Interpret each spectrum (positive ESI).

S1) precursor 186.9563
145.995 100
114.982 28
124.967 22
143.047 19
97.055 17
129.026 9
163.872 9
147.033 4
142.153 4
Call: Likely inorganic or metal-containing ion. This scan alone may not settle the call. tR 1701 s. CE 35.

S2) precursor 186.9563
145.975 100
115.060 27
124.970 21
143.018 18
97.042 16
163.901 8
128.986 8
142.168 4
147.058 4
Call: Likely inorganic or metal-containing ion. This scan alone may not settle the call. tR 1709 s. CE 35.

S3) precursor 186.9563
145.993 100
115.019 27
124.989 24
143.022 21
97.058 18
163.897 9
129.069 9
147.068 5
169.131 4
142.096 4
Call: Likely inorganic or metal-containing ion. This scan alone may not settle the call. tR 1688 s. CE 35.

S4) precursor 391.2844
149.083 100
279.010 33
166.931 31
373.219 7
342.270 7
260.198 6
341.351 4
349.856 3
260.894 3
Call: Ion formula probably C24H39O4+. This scan alone may not settle the call. Much of the strong signal is not assigned to this ion. tR 1713 s. CE 35.

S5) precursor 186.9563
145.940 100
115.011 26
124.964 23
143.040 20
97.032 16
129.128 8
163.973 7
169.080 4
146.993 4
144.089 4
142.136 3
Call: Likely inorganic or metal-containing ion. This scan alone may not settle the call. tR 1714 s. CE 35.

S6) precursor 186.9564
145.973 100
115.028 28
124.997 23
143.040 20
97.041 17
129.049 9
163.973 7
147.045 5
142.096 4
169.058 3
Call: Likely inorganic or metal-containing ion. This scan alone may not settle the call. tR 1711 s. CE 35.

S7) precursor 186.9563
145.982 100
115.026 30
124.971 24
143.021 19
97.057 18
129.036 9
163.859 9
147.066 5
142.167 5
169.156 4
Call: Likely inorganic or metal-containing ion. This scan alone may not settle the call. tR 1691 s. CE 35.

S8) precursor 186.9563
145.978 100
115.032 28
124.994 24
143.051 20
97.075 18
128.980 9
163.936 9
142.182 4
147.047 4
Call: Likely inorganic or metal-containing ion. This scan alone may not settle the call. tR 1703 s. CE 35.

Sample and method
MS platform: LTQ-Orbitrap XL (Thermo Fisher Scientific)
Run details: blank injection
Title: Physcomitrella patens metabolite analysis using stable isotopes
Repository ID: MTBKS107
